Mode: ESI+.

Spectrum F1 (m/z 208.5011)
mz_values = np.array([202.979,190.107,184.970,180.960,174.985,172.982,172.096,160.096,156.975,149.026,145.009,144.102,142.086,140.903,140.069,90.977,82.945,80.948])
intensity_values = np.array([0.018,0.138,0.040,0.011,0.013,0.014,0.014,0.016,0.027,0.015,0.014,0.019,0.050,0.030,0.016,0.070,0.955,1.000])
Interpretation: Likely inorganic or metal-containing ion. Observed at 36 s.

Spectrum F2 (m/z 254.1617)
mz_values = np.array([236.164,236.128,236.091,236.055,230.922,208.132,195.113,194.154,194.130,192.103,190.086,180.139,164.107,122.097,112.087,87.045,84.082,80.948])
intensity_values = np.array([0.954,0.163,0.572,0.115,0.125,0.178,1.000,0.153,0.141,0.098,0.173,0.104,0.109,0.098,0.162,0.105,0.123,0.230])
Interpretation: Low-mass fragments fit 122.097 C8H12N+, 112.087 C5H10N3+. Observed at 39 s.

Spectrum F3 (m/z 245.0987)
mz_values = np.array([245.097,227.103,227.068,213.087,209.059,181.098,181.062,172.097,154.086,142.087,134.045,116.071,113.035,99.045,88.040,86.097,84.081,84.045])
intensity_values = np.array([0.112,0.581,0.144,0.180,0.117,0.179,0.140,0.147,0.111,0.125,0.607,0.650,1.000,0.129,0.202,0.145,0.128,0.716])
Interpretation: Low-mass fragments fit 172.097 C8H14NO3+. Observed at 51 s.

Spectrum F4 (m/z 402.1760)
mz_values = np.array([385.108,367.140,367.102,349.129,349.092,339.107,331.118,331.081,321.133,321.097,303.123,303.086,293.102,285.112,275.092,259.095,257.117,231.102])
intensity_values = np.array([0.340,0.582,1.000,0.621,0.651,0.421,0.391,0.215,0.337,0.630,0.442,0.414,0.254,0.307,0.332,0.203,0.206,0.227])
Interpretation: Likely formula C18H24O9 ([M+NH4]+, ion C18H28NO9+). Observed at 168 s.
Peaks: 367.140 C18H23O8+ loss of H2O + NH3 | 349.129 C18H21O7+ loss of 2 H2O + NH3 | 339.107 C16H19O8+ loss of C2H9NO | 331.118 C18H19O6+ loss of H9NO3 | 321.133 C17H21O6+ loss of CH7NO3 | 321.097 C16H17O7+ loss of C2H11NO2 | 303.123 C17H19O5+ loss of CH9NO4 | 303.086 C16H15O6+ loss of C2H13NO3 | 293.102 C15H17O6+ | 285.112 C17H17O4+ | 275.092 C15H15O5+ | 257.117 C16H17O3+

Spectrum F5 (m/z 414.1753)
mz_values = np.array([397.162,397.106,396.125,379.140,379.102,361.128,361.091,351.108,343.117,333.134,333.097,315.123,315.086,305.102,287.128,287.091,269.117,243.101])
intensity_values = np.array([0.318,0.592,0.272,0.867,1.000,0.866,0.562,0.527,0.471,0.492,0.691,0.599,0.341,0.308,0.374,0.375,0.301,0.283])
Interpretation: Likely formula C19H24O9 ([M+NH4]+, ion C19H28NO9+). Observed at 175 s.
Peaks: 379.140 C19H23O8+ loss of H2O + NH3 | 361.128 C19H21O7+ loss of 2 H2O + NH3 | 351.108 C17H19O8+ loss of C2H9NO | 343.117 C19H19O6+ loss of H9NO3 | 333.134 C18H21O6+ loss of CH7NO3 | 333.097 C17H17O7+ loss of C2H11NO2 | 315.123 C18H19O5+ loss of CH9NO4 | 315.086 C17H15O6+ loss of C2H13NO3 | 305.102 C16H17O6+ | 287.128 C17H19O4+ | 287.091 C16H15O5+ | 269.117 C17H17O3+

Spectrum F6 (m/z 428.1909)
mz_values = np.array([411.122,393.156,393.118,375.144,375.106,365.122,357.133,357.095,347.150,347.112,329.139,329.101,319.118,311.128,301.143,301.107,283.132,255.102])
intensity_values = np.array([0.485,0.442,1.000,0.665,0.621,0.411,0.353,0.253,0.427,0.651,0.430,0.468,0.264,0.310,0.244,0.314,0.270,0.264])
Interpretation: Likely formula C20H26O9 ([M+NH4]+, ion C20H30NO9+). Observed at 217 s.
Peaks: 375.144 C20H23O7+ loss of 2 H2O + NH3 | 365.122 C18H21O8+ loss of C2H9NO | 357.133 C20H21O6+ loss of H9NO3 | 347.150 C19H23O6+ loss of CH7NO3 | 347.112 C18H19O7+ loss of C2H11NO2 | 329.139 C19H21O5+ loss of CH9NO4 | 329.101 C18H17O6+ loss of C2H13NO3 | 319.118 C17H19O6+ | 311.128 C19H19O4+ | 301.143 C18H21O4+ | 301.107 C17H17O5+ | 283.132 C18H19O3+

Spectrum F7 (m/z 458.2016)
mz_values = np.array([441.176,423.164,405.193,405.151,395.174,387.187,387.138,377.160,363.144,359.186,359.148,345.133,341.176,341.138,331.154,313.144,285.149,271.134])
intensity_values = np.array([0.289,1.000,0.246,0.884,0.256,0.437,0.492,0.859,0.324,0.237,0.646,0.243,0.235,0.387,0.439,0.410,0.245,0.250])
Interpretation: Likely formula C21H28O10 ([M+NH4]+, ion C21H32NO10+). Observed at 320 s.
Peaks: 441.176 C21H29O10+ loss of NH3 | 377.160 C20H25O7+ loss of CH7NO3 | 363.144 C19H23O7+ loss of C2H9NO3 | 359.148 C20H23O6+ loss of CH9NO4 | 345.133 C19H21O6+ | 341.138 C20H21O5+ | 331.154 C19H23O5+ | 313.144 C19H21O4+ | 285.149 C18H21O3+

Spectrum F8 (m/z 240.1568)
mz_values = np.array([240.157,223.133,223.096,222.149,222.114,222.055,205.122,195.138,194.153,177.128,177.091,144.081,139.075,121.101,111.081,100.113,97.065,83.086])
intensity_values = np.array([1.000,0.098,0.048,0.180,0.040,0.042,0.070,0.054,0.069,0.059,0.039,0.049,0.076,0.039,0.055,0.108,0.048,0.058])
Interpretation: Low-mass fragments fit 100.113 C6H14N+, 83.086 C6H11+. Observed at 349 s.

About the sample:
Source given for the study: environmental samples
Instrument: Q Exactive
Study design: Dissolved organic matter was collected from seawater at reef and nearshore sites around Aruba to profile its chemistry by untargeted mass spectrometry. Reef and nearshore site types are compared, with extraction and analysis blanks included.
Extract: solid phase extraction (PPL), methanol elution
Material: seawater dissolved organic matter
Depth (m): 10
Method: C18 reverse phase, Q Exactive
Setting: reef
Title: DOM samples from Aruba 2019
Accession: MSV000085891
